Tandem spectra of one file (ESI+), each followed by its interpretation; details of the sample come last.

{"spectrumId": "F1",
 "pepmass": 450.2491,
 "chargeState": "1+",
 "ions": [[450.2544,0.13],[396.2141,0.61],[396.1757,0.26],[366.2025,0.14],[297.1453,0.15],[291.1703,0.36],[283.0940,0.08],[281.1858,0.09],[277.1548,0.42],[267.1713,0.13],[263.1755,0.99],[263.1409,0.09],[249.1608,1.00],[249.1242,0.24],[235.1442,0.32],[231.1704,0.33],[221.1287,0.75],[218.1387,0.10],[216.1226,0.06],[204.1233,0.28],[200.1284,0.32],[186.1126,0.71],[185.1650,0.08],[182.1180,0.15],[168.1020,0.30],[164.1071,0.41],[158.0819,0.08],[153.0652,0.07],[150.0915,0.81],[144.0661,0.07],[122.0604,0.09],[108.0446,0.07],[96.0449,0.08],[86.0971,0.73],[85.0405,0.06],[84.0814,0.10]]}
Fragments with one fitting formula: 158.0819 C7H12NO3+, 144.0661 C6H10NO3+, 122.0604 C7H8NO+, 108.0446 C6H6NO+, 96.0449 C5H6NO+, 86.0971 C5H12N+, 85.0405 C3H5N2O+, 84.0814 C5H10N+. Often a marker: 86.0971 (leucine or isoleucine immonium); isomers are possible. No formula scored well. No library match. Retention 1.1 min.

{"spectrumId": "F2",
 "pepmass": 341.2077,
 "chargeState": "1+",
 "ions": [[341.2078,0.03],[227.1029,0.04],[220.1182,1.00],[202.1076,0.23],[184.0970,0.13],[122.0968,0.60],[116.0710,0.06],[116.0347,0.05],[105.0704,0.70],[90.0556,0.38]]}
Ion formula probably C17H29N2O5+. This spectrum alone may not be enough to confirm it. Retention 1.0 min.
Peak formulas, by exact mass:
90.0556: C3H8NO2+
105.0704: C8H9+
116.0347: C4H6NO3+
116.0710: C5H10NO2+
122.0968: C8H12N+
184.0970: C9H14NO3+
202.1076: C9H16NO4+
220.1182: C9H18NO5+
341.2078: C17H29N2O5+ (precursor)

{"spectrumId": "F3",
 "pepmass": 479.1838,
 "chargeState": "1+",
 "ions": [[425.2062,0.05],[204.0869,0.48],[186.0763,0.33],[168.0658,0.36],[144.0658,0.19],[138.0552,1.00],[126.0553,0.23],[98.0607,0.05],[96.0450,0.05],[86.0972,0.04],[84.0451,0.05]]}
Fragments with one fitting formula: 144.0658 C6H10NO3+, 138.0552 C7H8NO2+, 126.0553 C6H8NO2+, 96.0450 C5H6NO+. No formula scored well. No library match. Retention 1.1 min.

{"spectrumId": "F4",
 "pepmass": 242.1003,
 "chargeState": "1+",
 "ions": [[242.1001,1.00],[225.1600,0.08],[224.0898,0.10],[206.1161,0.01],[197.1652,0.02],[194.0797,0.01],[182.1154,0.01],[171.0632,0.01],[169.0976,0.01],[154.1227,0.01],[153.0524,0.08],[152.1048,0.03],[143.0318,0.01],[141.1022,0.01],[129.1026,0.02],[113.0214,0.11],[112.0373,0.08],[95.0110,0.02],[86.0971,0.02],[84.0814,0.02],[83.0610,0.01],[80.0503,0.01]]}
[M+Na]+ of C9H17NO5, probably pantothenic acid, CC(C)(CO)C(O)C(=O)NCCC(=O)O. Retention 1.0 min.
Chance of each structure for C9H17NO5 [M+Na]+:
pantothenic acid, CC(C)(CO)C(O)C(=O)NCCC(=O)O: 0.81
other: 0.19
Peak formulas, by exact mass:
80.0503: C5H6N+
84.0814: C5H10N+
86.0971: C5H12N+
95.0110: C3H4NaO2+
112.0373: C3H7NNaO2+
113.0214: C3H6NaO3+
143.0318: C4H8NaO4+ loss of C5H9NO
152.1048: C7H15NNaO+ loss of C2H2O4
153.0524: C6H10NaO3+ loss of C3H7NO2
171.0632: C6H12NaO4+ loss of C3H5NO
194.0797: C8H13NNaO3+ loss of CH4O2
224.0898: C9H15NNaO4+ loss of H2O
242.1001: C9H17NNaO5+ (precursor)

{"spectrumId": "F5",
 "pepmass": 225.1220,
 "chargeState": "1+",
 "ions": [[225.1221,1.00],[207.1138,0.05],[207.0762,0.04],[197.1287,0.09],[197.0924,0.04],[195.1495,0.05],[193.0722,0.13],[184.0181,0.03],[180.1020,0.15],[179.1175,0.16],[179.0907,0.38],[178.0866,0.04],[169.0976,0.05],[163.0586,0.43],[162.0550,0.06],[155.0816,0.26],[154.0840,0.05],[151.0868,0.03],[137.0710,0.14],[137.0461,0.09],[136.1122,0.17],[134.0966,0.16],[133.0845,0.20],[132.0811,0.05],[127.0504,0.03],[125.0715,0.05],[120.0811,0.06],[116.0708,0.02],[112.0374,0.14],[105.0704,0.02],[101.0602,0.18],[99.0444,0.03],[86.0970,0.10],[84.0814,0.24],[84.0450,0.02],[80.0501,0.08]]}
Ion formula probably C9H18N2NaO3+. Retention 0.9 min.
Chance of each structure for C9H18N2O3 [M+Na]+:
Ala-Leu, CC(C)CC(NC(=O)C(C)N)C(=O)O: 0.07
Leu-ala, CC(C)CC(N)C(=O)NC(C)C(=O)O: 0.04
other: 0.89
Peak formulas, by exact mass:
80.0501: C5H6N+
84.0450: C4H6NO+
84.0814: C5H10N+
86.0970: C5H12N+
99.0444: C5H7O2+
101.0602: C5H9O2+
105.0704: C8H9+
112.0374: C3H7NNaO2+
116.0708: C5H10NO2+
120.0811: C8H10N+
125.0715: C6H9N2O+
127.0504: C5H7N2O2+ loss of C4H11NaO
132.0811: C9H10N+ loss of H8NNaO3
134.0966: C9H12N+ loss of H6NNaO3
136.1122: C9H14N+ loss of H4NNaO3
137.0710: C7H9N2O+ loss of C2H9NaO2
151.0868: C8H11N2O+ loss of CH7NaO2
154.0840: C6H13NNaO2+ loss of C3H5NO
155.0816: C7H11N2O2+ loss of C2H7NaO
169.0976: C8H13N2O2+ loss of CH5NaO
225.1221: C9H18N2NaO3+ (precursor)

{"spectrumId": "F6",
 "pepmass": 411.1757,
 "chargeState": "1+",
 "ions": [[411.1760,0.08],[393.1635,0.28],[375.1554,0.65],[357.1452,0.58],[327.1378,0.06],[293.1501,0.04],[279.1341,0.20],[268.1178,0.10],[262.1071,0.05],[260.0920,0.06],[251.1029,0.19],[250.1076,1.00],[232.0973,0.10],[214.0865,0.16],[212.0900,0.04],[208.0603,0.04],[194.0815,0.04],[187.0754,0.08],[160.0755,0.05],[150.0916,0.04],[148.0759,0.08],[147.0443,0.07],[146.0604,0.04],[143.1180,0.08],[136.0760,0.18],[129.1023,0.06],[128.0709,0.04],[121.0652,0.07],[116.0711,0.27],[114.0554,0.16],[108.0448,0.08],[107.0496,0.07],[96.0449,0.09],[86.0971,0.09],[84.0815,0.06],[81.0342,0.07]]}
Ion formula probably C19H27N2O8+. Retention 1.3 min.
Chance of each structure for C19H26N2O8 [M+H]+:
O=C(O)C1CCCN1C(=O)C(Cc1ccc(O)cc1)NCC1(O)OCC(O)C1O (in silico): 0.15
other: 0.85
Peak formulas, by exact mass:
81.0342: C5H5O+
84.0815: C5H10N+
86.0971: C5H12N+
96.0449: C5H6NO+
107.0496: C7H7O+
108.0448: C6H6NO+
114.0554: C5H8NO2+
116.0711: C5H10NO2+
121.0652: C8H9O+
128.0709: C6H10NO2+
129.1023: C6H13N2O+
136.0760: C8H10NO+
143.1180: C7H15N2O+
146.0604: C9H8NO+
147.0443: C9H7O2+
148.0759: C9H10NO+
150.0916: C9H12NO+
160.0755: C10H10NO+
187.0754: C12H11O2+
214.0865: C13H12NO2+
232.0973: C13H14NO3+
250.1076: C13H16NO4+
251.1029: C12H15N2O4+
260.0920: C14H14NO4+
262.1071: C14H16NO4+
268.1178: C13H18NO5+
279.1341: C14H19N2O4+
293.1501: C15H21N2O4+
357.1452: C19H21N2O5+ loss of 3 H2O
375.1554: C19H23N2O6+ loss of 2 H2O
411.1760: C19H27N2O8+ (precursor)

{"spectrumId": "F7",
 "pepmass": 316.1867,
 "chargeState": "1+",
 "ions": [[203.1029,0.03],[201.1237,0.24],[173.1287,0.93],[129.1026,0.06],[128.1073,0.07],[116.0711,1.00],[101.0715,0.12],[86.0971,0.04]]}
Tentatively Val-Thr-Pro, CC(C)C(N)C(=O)NC(C(=O)N1CCCC1C(=O)O)C(C)O or a related isomer (C14H25N3O5, [M+H]+). Retention 1.3 min.
Chance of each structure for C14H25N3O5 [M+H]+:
Thr-Val-Pro, CC(C)C(NC(=O)C(N)C(C)O)C(=O)N1CCCC1C(=O)O: 0.29
Val-Thr-Pro, CC(C)C(N)C(=O)NC(C(=O)N1CCCC1C(=O)O)C(C)O: 0.05
Leu-Ser-Pro, CC(C)CC(N)C(=O)NC(CO)C(=O)N1CCCC1C(=O)O: 0.04
Ser-Leu-Pro, CC(C)CC(NC(=O)C(N)CO)C(=O)N1CCCC1C(=O)O: 0.04
other: 0.58
Peak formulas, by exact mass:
101.0715: C4H9N2O+
116.0711: C5H10NO2+
128.1073: C7H14NO+
129.1026: C6H13N2O+
173.1287: C8H17N2O2+
201.1237: C9H17N2O3+

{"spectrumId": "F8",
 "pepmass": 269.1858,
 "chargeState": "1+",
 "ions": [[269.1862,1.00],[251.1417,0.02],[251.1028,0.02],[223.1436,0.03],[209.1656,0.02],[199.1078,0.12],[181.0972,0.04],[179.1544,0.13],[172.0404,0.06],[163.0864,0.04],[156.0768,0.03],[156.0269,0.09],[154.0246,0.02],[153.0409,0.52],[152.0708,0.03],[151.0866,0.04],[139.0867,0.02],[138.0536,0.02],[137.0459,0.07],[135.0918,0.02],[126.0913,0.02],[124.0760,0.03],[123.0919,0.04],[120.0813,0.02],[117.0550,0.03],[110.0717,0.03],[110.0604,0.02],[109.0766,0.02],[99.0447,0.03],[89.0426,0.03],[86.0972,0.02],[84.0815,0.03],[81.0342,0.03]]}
Fragments with one fitting formula: 124.0760 C7H10NO+, 123.0919 C7H11N2+, 117.0550 C5H9O3+, 99.0447 C5H7O2+, 81.0342 C5H5O+. No formula scored well. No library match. Retention 0.9 min.

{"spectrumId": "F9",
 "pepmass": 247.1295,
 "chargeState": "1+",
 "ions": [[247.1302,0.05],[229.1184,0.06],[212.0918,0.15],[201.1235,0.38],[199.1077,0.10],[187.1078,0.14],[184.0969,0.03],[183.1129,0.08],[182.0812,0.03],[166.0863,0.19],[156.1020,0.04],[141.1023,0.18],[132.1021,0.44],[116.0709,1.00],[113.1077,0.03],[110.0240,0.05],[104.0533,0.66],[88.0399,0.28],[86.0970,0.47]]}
Tentatively Asp-Ile, CCC(C)C(NC(=O)C(N)CC(=O)O)C(=O)O or a related isomer (C10H18N2O5, [M+H]+). Retention 1.0 min.
Chance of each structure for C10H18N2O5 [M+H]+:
Asp-Ile, CCC(C)C(NC(=O)C(N)CC(=O)O)C(=O)O: 0.62
aspartylleucine, CC(C)CC(NC(=O)C(N)CC(=O)O)C(=O)O: 0.11
other: 0.27
Peak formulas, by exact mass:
86.0970: C5H12N+
88.0399: C3H6NO2+
110.0240: C5H4NO2+
116.0709: C5H10NO2+
132.1021: C6H14NO2+
141.1023: C7H13N2O+
166.0863: C9H12NO2+ loss of CH7NO3
183.1129: C9H15N2O2+ loss of CH2O2 + H2O
187.1078: C8H15N2O3+ loss of C2H4O2
199.1077: C9H15N2O3+ loss of CH4O2
201.1235: C9H17N2O3+ loss of CH2O2
212.0918: C10H14NO4+ loss of H2O + NH3
229.1184: C10H17N2O4+ loss of H2O
247.1302: C10H19N2O5+ (precursor)

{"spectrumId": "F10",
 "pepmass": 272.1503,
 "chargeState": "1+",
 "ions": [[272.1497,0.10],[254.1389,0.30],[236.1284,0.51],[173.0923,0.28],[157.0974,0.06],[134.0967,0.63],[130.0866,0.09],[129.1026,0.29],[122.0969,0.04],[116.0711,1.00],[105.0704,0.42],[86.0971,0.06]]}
Ion formula probably C13H22NO5+. Retention 1.2 min.
Peak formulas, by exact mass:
86.0971: C5H12N+
105.0704: C8H9+
116.0711: C5H10NO2+
130.0866: C6H12NO2+
134.0967: C9H12N+
236.1284: C13H18NO3+ loss of 2 H2O
254.1389: C13H20NO4+ loss of H2O
272.1497: C13H22NO5+ (precursor)

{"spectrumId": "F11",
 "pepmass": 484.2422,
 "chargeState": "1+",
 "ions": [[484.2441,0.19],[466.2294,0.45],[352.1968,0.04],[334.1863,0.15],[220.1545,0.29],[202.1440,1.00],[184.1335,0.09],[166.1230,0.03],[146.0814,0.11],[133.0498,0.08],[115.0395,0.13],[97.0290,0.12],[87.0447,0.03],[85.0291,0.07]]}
Fragments with one fitting formula: 146.0814 C6H12NO3+, 115.0395 C5H7O3+, 97.0290 C5H5O2+, 85.0291 C4H5O2+. No formula scored well. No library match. Retention 1.2 min.

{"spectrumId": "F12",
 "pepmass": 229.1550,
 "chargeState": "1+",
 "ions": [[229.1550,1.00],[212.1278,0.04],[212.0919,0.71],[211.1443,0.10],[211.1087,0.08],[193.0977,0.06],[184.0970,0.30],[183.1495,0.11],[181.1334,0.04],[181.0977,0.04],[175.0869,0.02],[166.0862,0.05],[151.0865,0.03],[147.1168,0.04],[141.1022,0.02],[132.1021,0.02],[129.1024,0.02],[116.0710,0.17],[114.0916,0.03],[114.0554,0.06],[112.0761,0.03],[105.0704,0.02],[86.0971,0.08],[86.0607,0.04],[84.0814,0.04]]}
Likely formula C11H20N2O3 ([M+H]+, ion C11H21N2O3+). Retention 0.9 min.

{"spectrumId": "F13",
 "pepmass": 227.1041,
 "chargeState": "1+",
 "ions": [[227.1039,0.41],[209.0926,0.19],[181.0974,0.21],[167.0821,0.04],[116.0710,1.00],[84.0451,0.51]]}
Likely formula C10H14N2O4 ([M+H]+, ion C10H15N2O4+). Retention 1.1 min.
Chance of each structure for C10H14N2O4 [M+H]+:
PyroGlu-Pro, O=C1CCC(C(=O)N2CCCC2C(=O)O)N1: 0.30
CC1=NC(C(=O)N2CCCC2C(=O)O)CO1: 0.05
Cyclo(Pro-Glu), O=C(O)CCC1NC(=O)C2CCCN2C1=O: 0.03
other: 0.62
Peak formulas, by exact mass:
84.0451: C4H6NO+
116.0710: C5H10NO2+
167.0821: C8H11N2O2+ loss of C2H4O2
181.0974: C9H13N2O2+ loss of CH2O2
209.0926: C10H13N2O3+ loss of H2O
227.1039: C10H15N2O4+ (precursor)

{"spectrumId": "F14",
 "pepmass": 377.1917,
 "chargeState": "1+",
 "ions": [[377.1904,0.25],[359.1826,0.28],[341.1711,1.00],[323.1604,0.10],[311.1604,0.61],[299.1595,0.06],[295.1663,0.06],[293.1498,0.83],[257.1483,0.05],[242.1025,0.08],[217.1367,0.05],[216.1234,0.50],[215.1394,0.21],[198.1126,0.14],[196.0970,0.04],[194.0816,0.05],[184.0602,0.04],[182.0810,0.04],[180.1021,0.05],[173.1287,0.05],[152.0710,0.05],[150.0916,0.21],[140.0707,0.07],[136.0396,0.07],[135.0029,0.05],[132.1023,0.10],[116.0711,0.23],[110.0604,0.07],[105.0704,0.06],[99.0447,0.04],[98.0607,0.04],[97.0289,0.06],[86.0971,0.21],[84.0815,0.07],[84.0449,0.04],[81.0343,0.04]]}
Likely formula C16H28N2O8 ([M+H]+, ion C16H29N2O8+). Retention 1.1 min.
Chance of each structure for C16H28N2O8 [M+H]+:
CC(C)C(NCC(=O)C(O)C(O)C(O)CO)C(=O)N1CCCC1C(=O)O (in silico): 0.09
CC(C)C(NCC1(O)OC(CO)C(O)C1O)C(=O)N1CCCC1C(=O)O (in silico): 0.05
other: 0.86
Peak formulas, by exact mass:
84.0815: C5H10N+
86.0971: C5H12N+
97.0289: C5H5O2+
98.0607: C5H8NO+
99.0447: C5H7O2+
105.0704: C8H9+
110.0604: C6H8NO+
116.0711: C5H10NO2+
132.1023: C6H14NO2+
136.0396: C7H6NO2+
140.0707: C7H10NO2+
150.0916: C9H12NO+
152.0710: C8H10NO2+
173.1287: C8H17N2O2+
180.1021: C10H14NO2+
182.0810: C9H12NO3+
194.0816: C10H12NO3+
196.0970: C10H14NO3+
198.1126: C10H16NO3+
215.1394: C10H19N2O3+
216.1234: C10H18NO4+
242.1025: C11H16NO5+
293.1498: C15H21N2O4+ loss of CH8O4
295.1663: C15H23N2O4+ loss of CH6O4
299.1595: C14H23N2O5+ loss of C2H6O3
311.1604: C15H23N2O5+ loss of CH6O3
323.1604: C16H23N2O5+ loss of 3 H2O
341.1711: C16H25N2O6+ loss of 2 H2O
359.1826: C16H27N2O7+ loss of H2O
377.1904: C16H29N2O8+ (precursor)

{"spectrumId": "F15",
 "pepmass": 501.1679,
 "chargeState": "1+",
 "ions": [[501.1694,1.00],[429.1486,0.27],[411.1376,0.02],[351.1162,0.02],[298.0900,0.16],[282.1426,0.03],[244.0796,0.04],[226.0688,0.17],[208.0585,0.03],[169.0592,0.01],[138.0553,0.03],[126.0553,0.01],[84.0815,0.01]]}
[M+Na]+ of C19H30N2O12, probably (NAG)(anNAM)-None, CC(=O)NC1C(OC2C3COC(O3)C(NC(C)=O)C2OC(C)C(=O)O)OC(CO)C(O)C1O. Retention 1.1 min.
Chance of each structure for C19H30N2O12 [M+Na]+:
(NAG)(anNAM)-None, CC(=O)NC1C(OC2C3COC(O3)C(NC(C)=O)C2OC(C)C(=O)O)OC(CO)C(O)C1O: 0.77
other: 0.23
Peak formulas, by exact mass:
84.0815: C5H10N+
138.0553: C7H8NO2+
208.0585: C8H11NNaO4+
226.0688: C8H13NNaO5+
244.0796: C8H15NNaO6+
298.0900: C11H17NNaO7+
351.1162: C14H20N2NaO7+
411.1376: C16H24N2NaO9+ loss of C3H6O3
429.1486: C16H26N2NaO10+ loss of C3H4O2
501.1694: C19H30N2NaO12+ (precursor)

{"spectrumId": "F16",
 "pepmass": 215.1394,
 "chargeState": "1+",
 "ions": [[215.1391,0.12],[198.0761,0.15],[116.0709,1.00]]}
Ion formula probably C10H19N2O3+. Retention 1.0 min.
Peak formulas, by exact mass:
116.0709: C5H10NO2+ loss of C5H9NO
215.1391: C10H19N2O3+ (precursor)

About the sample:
Source: Mus musculus
Acquired on: Q Exactive
Preparation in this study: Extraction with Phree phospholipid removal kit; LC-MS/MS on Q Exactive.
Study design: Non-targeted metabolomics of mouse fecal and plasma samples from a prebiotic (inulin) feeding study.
This injection: extract: Phree phospholipid removal kit; material: feces; treatment: inulin prebiotic
Study: Plasma and Fecal Samples
